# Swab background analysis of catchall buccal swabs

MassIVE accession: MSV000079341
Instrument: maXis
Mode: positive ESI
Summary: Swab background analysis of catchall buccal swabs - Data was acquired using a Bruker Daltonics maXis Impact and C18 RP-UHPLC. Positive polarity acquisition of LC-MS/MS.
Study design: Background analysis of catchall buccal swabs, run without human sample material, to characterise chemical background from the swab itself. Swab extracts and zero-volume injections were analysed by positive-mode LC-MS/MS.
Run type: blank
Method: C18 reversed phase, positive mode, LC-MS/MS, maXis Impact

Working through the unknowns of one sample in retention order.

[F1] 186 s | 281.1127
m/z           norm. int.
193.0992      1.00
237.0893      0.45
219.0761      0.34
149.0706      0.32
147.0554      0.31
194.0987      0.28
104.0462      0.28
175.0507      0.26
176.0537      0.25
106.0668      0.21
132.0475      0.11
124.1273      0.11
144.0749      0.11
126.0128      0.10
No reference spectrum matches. Ranked ion formulas (unconfirmed): C13H17N2O5+ (score 0.38, explains 59%). Precursor loses C5H8O4 to 149.0706.

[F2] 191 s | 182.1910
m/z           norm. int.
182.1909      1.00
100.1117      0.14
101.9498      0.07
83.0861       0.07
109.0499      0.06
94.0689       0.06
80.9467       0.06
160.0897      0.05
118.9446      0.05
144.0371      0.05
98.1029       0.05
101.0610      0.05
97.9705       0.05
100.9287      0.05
Ion formula probably C12H24N+.

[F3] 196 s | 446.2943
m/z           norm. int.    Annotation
103.0753      1.00          C5H11O2+
133.0854      0.41          C6H13O3+
89.0602       0.27          C4H9O2+
147.1016      0.16          C7H15O3+
429.2654      0.15          C19H41O10+ (NH3 lost)
177.1112      0.11          C8H17O4+
202.1074      0.07          C9H16NO4+
104.0816      0.05
181.1114      0.05
263.1631      0.05
294.8827      0.05
107.9667      0.05
209.1318      0.05          C16H17+
100.9930      0.05
Ion formula probably C19H44NO10+. Confidence 0.58.
Candidates for C19H40O10 [M+NH4]+, with the chance of each: nonaethylene glycol monomethyl ether, COCCOCCOCCOCCOCCOCCOCCOCCOCCO, p=44% | something else, p=56%

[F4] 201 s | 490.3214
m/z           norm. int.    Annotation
103.0752      1.00          C5H11O2+
133.0873      0.74          C6H13O3+
89.0605       0.42          C4H9O2+
147.0995      0.38
473.2895      0.30
177.1116      0.24          C8H17O4+
279.1708      0.17
265.1180      0.16
186.1125      0.16          C9H16NO3+
188.0611      0.14
322.9385      0.14
378.8973      0.13
373.9676      0.13
132.0901      0.12
Ion formula probably C21H48NO11+. Confidence 0.69.
Candidates for C21H44O11 [M+NH4]+, with the chance of each: COCCOCCOCCOCCOCCOCCOCCOCCOCCOCCO, p=48% | something else, p=52%

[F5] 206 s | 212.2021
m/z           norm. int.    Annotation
112.1124      1.00          C7H14N+
130.1225      0.64          C7H16NO+ (C6H10 lost)
212.2011      0.40          C13H26NO+ (precursor)
108.0683      0.38
152.1434      0.22          C10H18N+ (C3H8O lost)
83.0860       0.20          C6H11+
106.0652      0.19
134.0482      0.17
131.1234      0.16
123.0919      0.12
79.0535       0.08          C6H7+
113.1159      0.08
84.0828       0.07          C5H10N+
110.0962      0.07          C7H12N+
C13H26NO+; most likely C13H25NO as [M+H]+. No structure assigned. A better scan would help confirm this. Confidence 0.91.
Candidates for C13H25NO [M+H]+, with the chance of each: N-cyclohexyl-N-methylcyclohexanamine oxide, C[N+]([O-])(C1CCCCC1)C1CCCCC1 (in silico), p=8% | 2-[cyclohexyl(methyl)amino]cyclohexan-1-ol, CN(C1CCCCC1)C1CCCCC1O, p=6% | something else, p=86%

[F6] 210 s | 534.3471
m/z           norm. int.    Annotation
172.0977      1.00          C8H14NO3+
254.1005      0.59
103.0754      0.22          C5H11O2+
255.1030      0.20
194.0780      0.20
87.0470       0.14
133.0874      0.13          C6H13O3+
303.0874      0.09
177.1091      0.08
324.9504      0.08
287.1483      0.07          C14H23O6+
355.0921      0.07
357.0279      0.07
149.0716      0.07
Ion formula probably C23H52NO12+. A better scan would help confirm this. Confidence 0.78.

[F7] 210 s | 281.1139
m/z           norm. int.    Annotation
193.0976      1.00          C10H13N2O2+ (C3H4O3 lost)
219.0769      0.98          C11H11N2O3+ (C2H6O2 lost)
147.0556      0.86          C8H7N2O+
175.0505      0.71          C9H7N2O2+
121.0762      0.46          C7H9N2+
237.0869      0.42          C11H13N2O4+ (C2H4O lost)
149.0715      0.35          C8H9N2O+
106.0649      0.35          C7H8N+
132.0445      0.30          C8H6NO+
220.0796      0.15
148.0589      0.10
160.0518      0.08
176.0519      0.08
120.0443      0.08          C7H6NO+
C13H17N2O5+; most likely C13H16N2O5 as [M+H]+. No structure assigned. Confidence 0.74.
Candidates, with the chance of each: Cc1ccc(NC(=O)OCCO)cc1NC(=O)OCCO as [M+H-H2O]+, p=11% | C=COC(=O)Nc1cc(NC(=O)OCCO)ccc1C as [M+H]+ (in silico), p=3% | something else, p=86%

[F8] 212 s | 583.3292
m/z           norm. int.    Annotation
583.3296      1.00          C25H52NaO13+ (precursor)
303.0954      0.14          C9H19O11+
304.0967      0.03
558.0164      0.01
305.1067      0.01          C9H21O11+
306.8484      0.01
559.0431      0.01
107.0740      0.01
319.9870      0.01
355.4218      0.01
Ion formula probably C25H52NaO13+. This ion alone may not settle the call. Confidence 0.73.

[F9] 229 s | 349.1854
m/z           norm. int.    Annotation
155.0709      1.00          C8H11O3+
111.0432      0.38          C6H7O2+
173.0814      0.33          C8H13O4+
113.0614      0.17          C6H9O2+
217.1065      0.16          C10H17O5+
156.0746      0.14
102.0904      0.13
127.0754      0.11          C7H11O2+
349.1826      0.09          C16H29O8+ (precursor)
137.0590      0.09          C8H9O2+
99.0436       0.08          C5H7O2+
305.1548      0.07
322.3922      0.07
109.0747      0.07
C16H29O8+; most likely C16H28O8 as [M+H]+. No structure assigned. A better scan would help confirm this. Confidence 0.84.

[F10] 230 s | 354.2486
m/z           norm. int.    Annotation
103.0751      1.00          C5H11O2+
87.0446       0.28          C4H7O2+
133.0844      0.24          C6H13O3+
129.0896      0.17          C7H13O2+
148.0876      0.14
89.0613       0.13          C4H9O2+
147.1008      0.13          C7H15O3+
337.2241      0.13          C16H33O7+ (NH3 lost)
104.0824      0.12
230.1420      0.10
88.0541       0.09
90.0648       0.08
102.9727      0.08
127.0795      0.08
C16H36NO7+; most likely C16H32O7 as [M+NH4]+. No structure assigned. A better scan would help confirm this. Confidence 0.81.

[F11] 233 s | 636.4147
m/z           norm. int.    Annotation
103.0760      1.00          C5H11O2+
636.4156      0.54          C28H62NO14+ (precursor)
147.1023      0.39          C7H15O3+
619.3972      0.16          C28H59O14+ (NH3 lost)
133.0850      0.12          C6H13O3+
235.1576      0.12
104.0786      0.08
148.1009      0.07
177.1150      0.07
89.0591       0.06          C4H9O2+
160.1048      0.06
366.0782      0.05
191.1291      0.05          C9H19O4+
342.2184      0.05
C28H62NO14+; most likely C28H58O14 as [M+NH4]+. No structure assigned. A better scan would help confirm this. Confidence 0.81.
Candidates for C28H58O14 [M+NH4]+, with the chance of each: COCCOCCOCCOCCOCCOCCOCCOCCOCCOCCOCCOCCOCCOC, p=35% | something else, p=65%

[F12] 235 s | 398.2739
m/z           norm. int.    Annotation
103.0760      1.00          C5H11O2+
87.0443       0.21          C4H7O2+
147.1014      0.18          C7H15O3+
133.0862      0.11          C6H13O3+
89.0598       0.10          C4H9O2+
129.0910      0.10          C7H13O2+
115.9601      0.09
398.2746      0.08          C18H40NO8+ (precursor)
85.0644       0.08          C5H9O+
117.0904      0.06          C6H13O2+
173.1172      0.06          C9H17O3+
177.1110      0.05          C8H17O4+
104.0786      0.04
101.0595      0.04
[M+NH4]+ of C18H36O8; best candidate, uncertain: C=CCOCCOCCOCCOCCOCCOCCOCCOC. Likely class: Organooxygen compounds. Confidence 0.67.
Candidates for C18H36O8 [M+NH4]+, with the chance of each: C=CCOCCOCCOCCOCCOCCOCCOCCOC, p=67% | something else, p=33%

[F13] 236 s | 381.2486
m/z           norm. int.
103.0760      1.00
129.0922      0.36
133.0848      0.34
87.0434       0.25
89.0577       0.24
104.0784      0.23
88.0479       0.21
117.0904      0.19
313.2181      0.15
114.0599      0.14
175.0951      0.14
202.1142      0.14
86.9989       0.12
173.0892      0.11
Ion formula probably C18H37O8+. Some main peaks are unassigned, so the spectrum may be mixed.

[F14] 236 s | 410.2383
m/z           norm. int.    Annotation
155.0704      1.00          C8H11O3+
173.0812      0.51          C8H13O4+
261.1328      0.33          C12H21O6+
217.1081      0.24          C10H17O5+
111.0443      0.18          C6H7O2+
393.2120      0.15          C18H33O9+ (NH3 lost)
156.0745      0.13
305.1601      0.11          C14H25O7+
137.0601      0.08          C8H9O2+
199.0969      0.06          C10H15O4+
218.1095      0.05
174.0838      0.05
197.1180      0.04          C11H17O3+
243.1232      0.04
C18H36NO9+; most likely C18H32O9 as [M+NH4]+. No structure assigned. Confidence 0.88.
Candidates for C18H32O9 [M+NH4]+, with the chance of each: O=C1CCCCC(=O)OCCOCCOCCOCCOCCOCCO1 (in silico), p=12% | something else, p=88%

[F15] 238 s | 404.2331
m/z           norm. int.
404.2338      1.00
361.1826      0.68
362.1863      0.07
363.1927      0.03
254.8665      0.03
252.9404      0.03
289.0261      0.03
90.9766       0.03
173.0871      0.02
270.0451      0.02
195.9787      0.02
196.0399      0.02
Ion formula C25H30N3O2+; adduct and structure open. A better scan would help confirm this. Confidence 0.93.

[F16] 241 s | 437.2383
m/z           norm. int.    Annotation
155.0708      1.00          C8H11O3+
173.0813      0.45          C8H13O4+
111.0443      0.22          C6H7O2+
217.1081      0.18          C10H17O5+
261.1344      0.15          C12H21O6+
156.0729      0.11
137.0581      0.08          C8H9O2+
113.0609      0.08          C6H9O2+
127.0760      0.07          C7H11O2+
305.1565      0.07          C14H25O7+
435.2521      0.07
89.0604       0.06          C4H9O2+
83.0488       0.05          C5H7O+
435.1767      0.05
C20H37O10+; most likely C20H36O10 as [M+H]+. No structure assigned. Confidence 0.89.
Candidates for C20H36O10 [M+H]+, with the chance of each: O=C1CCCCC(=O)OCCOCCOCCOCCOCCOCCOCCO1 (in silico), p=14% | something else, p=86%

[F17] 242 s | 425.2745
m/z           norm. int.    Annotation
103.0765      1.00          C5H11O2+
87.0451       0.38          C4H7O2+
104.0815      0.18
133.0853      0.16          C6H13O3+
129.0937      0.15
140.0818      0.09
87.0658       0.09
234.1356      0.09
334.1857      0.09
147.1071      0.08
331.2157      0.08          C17H31O6+ (C3H10O3 lost)
348.9969      0.08
405.1741      0.08
184.1367      0.08
C20H41O9+; most likely C20H40O9 as [M+H]+. No structure assigned. A better scan would help confirm this. Confidence 0.87.
Candidates for C20H40O9 [M+H]+, with the chance of each: C=CCOCCOCCOCCOCCOCCOCCOCCOCCOC, p=42% | C=C(C)OCCOCCOCCOCCOCCOCCOCCOCCOC (in silico), p=3% | something else, p=55%

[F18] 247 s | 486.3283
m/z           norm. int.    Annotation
103.0754      1.00          C5H11O2+
129.0911      0.36          C7H13O2+
486.3269      0.28          C22H48NO10+ (precursor)
87.0443       0.27          C4H7O2+
133.0859      0.27          C6H13O3+
147.1024      0.26          C7H15O3+
173.1169      0.12          C9H17O3+
117.0910      0.10          C6H13O2+
104.0780      0.09
89.0602       0.09          C4H9O2+
85.0649       0.07          C5H9O+
131.0707      0.07          C6H11O3+
130.0955      0.06
175.0966      0.05          C8H15O4+
[M+NH4]+ of C22H44O10; best candidate, uncertain: C=CCOCCOCCOCCOCCOCCOCCOCCOCCOCCOC. Confidence 0.59.
Candidates for C22H44O10 [M+NH4]+, with the chance of each: C=CCOCCOCCOCCOCCOCCOCCOCCOCCOCCOC, p=59% | something else, p=41%

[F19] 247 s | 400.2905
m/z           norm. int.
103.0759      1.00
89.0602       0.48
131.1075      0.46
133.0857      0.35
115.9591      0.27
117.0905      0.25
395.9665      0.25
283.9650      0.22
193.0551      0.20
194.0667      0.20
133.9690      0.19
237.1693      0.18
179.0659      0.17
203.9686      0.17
Ion formula probably C18H42NO8+. This spectrum alone may not be enough to confirm it.

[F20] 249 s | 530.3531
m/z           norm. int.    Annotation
103.0759      1.00          C5H11O2+
147.1021      0.45          C7H15O3+
530.3533      0.42          C24H52NO11+ (precursor)
133.0866      0.31          C6H13O3+
129.0913      0.29          C7H13O2+
87.0445       0.18          C4H7O2+
117.0916      0.14          C6H13O2+
173.1171      0.13          C9H17O3+
89.0601       0.12          C4H9O2+
177.1123      0.11          C8H17O4+
85.0654       0.09          C5H9O+
513.3235      0.08          C24H49O11+ (NH3 lost)
130.0922      0.06
217.1433      0.05          C11H21O4+
[M+NH4]+ of C24H48O11; best candidate, uncertain: C=CCOCCOCCOCCOCCOCCOCCOCCOCCOCCOCCOC. Confidence 0.51.
Candidates for C24H48O11 [M+NH4]+, with the chance of each: C=CCOCCOCCOCCOCCOCCOCCOCCOCCOCCOCCOC, p=51% | C=COCCCOCCOCCOCCOCCOCCOCCOCCOCCOCCOC, p=3% | something else, p=46%

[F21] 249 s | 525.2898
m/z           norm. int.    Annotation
155.0711      1.00          C8H11O3+
173.0808      0.53          C8H13O4+
217.1071      0.27          C10H17O5+
261.1327      0.21          C12H21O6+
523.3084      0.14
111.0442      0.13          C6H7O2+
305.1593      0.10          C14H25O7+
523.2244      0.10
127.0757      0.09          C7H11O2+
156.0732      0.08
199.0966      0.08          C10H15O4+
137.0601      0.08          C8H9O2+
133.0862      0.05          C6H13O3+
89.0603       0.05          C4H9O2+
C24H45O12+; most likely C24H44O12 as [M+H]+. No structure assigned. Confidence 0.88.

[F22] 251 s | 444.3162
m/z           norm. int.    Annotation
442.1757      1.00
103.0759      0.94          C5H11O2+
131.1071      0.43          C7H15O2+
147.1007      0.40          C7H15O3+
89.0606       0.39          C4H9O2+
441.1731      0.31
444.3156      0.27          C20H46NO9+ (precursor)
87.0811       0.17          C5H11O+
177.1111      0.15          C8H17O4+
104.0795      0.15
117.0909      0.12          C6H13O2+
133.0857      0.10          C6H13O3+
219.0731      0.08
148.1041      0.07
C20H46NO9+; most likely C20H42O9 as [M+NH4]+. No structure assigned. A better scan would help confirm this. Confidence 0.93.
Candidates for C20H42O9 [M+NH4]+, with the chance of each: CCCOCCOCCOCCOCCOCCOCCOCCOCCOC, p=31% | COCCOCCOCCOCCOCCOCCOCCOCCOC(C)C, p=7% | something else, p=62%

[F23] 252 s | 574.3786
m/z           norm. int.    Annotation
103.0755      1.00          C5H11O2+
574.3766      0.89          C26H56NO12+ (precursor)
147.1018      0.50          C7H15O3+
129.0913      0.45          C7H13O2+
133.0855      0.35          C6H13O3+
87.0449       0.29          C4H7O2+
173.1180      0.23          C9H17O3+
177.1137      0.21          C8H17O4+
557.3505      0.21          C26H53O12+ (NH3 lost)
89.0604       0.19          C4H9O2+
117.0914      0.19          C6H13O2+
131.0694      0.11          C6H11O3+
148.1050      0.11
558.3506      0.07          C25H52NO12+ (CH4 lost)
C26H56NO12+; most likely C26H52O12 as [M+NH4]+. No structure assigned. A better scan would help confirm this. Confidence 0.91.
Candidates for C26H52O12 [M+NH4]+, with the chance of each: C=CCOCCOCCOCCOCCOCCOCCOCCOCCOCCOCCOCCOC, p=45% | COCCOCCOCCOCCOCCOCCOCCOCCOCCOCCOC1CCCCO1, p=6% | COCCOCCOCCOCCOCCOCCOCCOCCOCCOCCC(=O)OC(C)(C)C, p=4% | something else, p=45%

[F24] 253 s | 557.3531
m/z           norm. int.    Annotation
103.0760      1.00          C5H11O2+
87.0442       0.41          C4H7O2+
89.0605       0.32          C4H9O2+
129.0910      0.32          C7H13O2+
147.1007      0.31          C7H15O3+
133.0859      0.30          C6H13O3+
117.0918      0.19          C6H13O2+
104.0792      0.16
85.0662       0.13          C5H9O+
177.1165      0.11
331.1267      0.11          C11H23O11+
83.0502       0.08          C5H7O+
344.9454      0.08
217.0999      0.08          C17H13+
[M+H]+ of C26H52O12; best candidate, uncertain: C=CCOCCOCCOCCOCCOCCOCCOCCOCCOCCOCCOCCOC. Confidence 0.56.
Candidates for C26H52O12 [M+H]+, with the chance of each: C=CCOCCOCCOCCOCCOCCOCCOCCOCCOCCOCCOCCOC, p=56% | COCCOCCOCCOCCOCCOCCOCCOCCOCCOCCOC1CCCCO1, p=6% | C=COCCCOCCOCCOCCOCCOCCOCCOCCOCCOCCOCCOC, p=3% | something else, p=35%

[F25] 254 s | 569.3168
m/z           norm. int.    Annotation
155.0709      1.00          C8H11O3+
173.0812      0.65          C8H13O4+
261.1338      0.34          C12H21O6+
217.1072      0.26          C10H17O5+
567.2512      0.20
111.0449      0.19          C6H7O2+
156.0741      0.15
567.3369      0.13
199.0968      0.11          C10H15O4+
174.0833      0.10
287.1478      0.10          C14H23O6+
305.1578      0.09          C14H25O7+
137.0594      0.07          C8H9O2+
133.0865      0.06          C6H13O3+
C26H49O13+; most likely C26H48O13 as [M+H]+. No structure assigned. Confidence 0.88.

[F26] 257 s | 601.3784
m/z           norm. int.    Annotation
103.0757      1.00          C5H11O2+
147.1033      0.37          C7H15O3+
117.0902      0.34          C6H13O2+
129.0905      0.22          C7H13O2+
87.0440       0.20          C4H7O2+
133.0876      0.19          C6H13O3+
131.0685      0.15
221.1392      0.15          C10H21O5+
104.0833      0.13
173.1165      0.12          C9H17O3+
134.0879      0.12
86.0630       0.11
599.2114      0.11
355.9806      0.10
Ion formula probably C28H57O13+. Confidence 0.60.

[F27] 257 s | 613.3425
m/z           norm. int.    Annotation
155.0715      1.00          C8H11O3+
173.0815      0.69          C8H13O4+
261.1334      0.56          C12H21O6+
611.2784      0.36
217.1079      0.31          C10H17O5+
611.3586      0.27
111.0451      0.23          C6H7O2+
199.0955      0.19          C10H15O4+
305.1588      0.13          C14H25O7+
137.0621      0.13
262.1369      0.13
156.0728      0.13
123.0915      0.08
174.0851      0.08
C28H53O14+; most likely C28H52O14 as [M+H]+. No structure assigned. Confidence 0.86.

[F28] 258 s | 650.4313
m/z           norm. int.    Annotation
103.0752      1.00          C5H11O2+
147.1016      0.67          C7H15O3+
191.1299      0.23          C9H19O4+
104.0772      0.14
219.0779      0.12
148.1039      0.12
293.1938      0.09
235.1562      0.07          C11H23O5+
221.1328      0.07          C17H17+
87.0841       0.07
385.2480      0.06          C17H37O9+
279.1930      0.06          C17H27O3+
310.2193      0.06
209.1407      0.06
C29H64NO14+; most likely C29H60O14 as [M+NH4]+. No structure assigned. A better scan would help confirm this. Confidence 0.78.
Candidates for C29H60O14 [M+NH4]+, with the chance of each: CCOCCOCCOCCOCCOCCOCCOCCOCCOCCOCCOCCOCCOCCOC, p=17% | something else, p=83%

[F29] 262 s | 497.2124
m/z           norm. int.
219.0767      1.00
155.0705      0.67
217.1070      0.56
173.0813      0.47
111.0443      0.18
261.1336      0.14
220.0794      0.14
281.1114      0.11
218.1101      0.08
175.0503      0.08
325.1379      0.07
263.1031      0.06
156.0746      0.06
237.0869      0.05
Likely magnesium adduct ion: MgC17H37N4O9S+. Confidence 0.82.
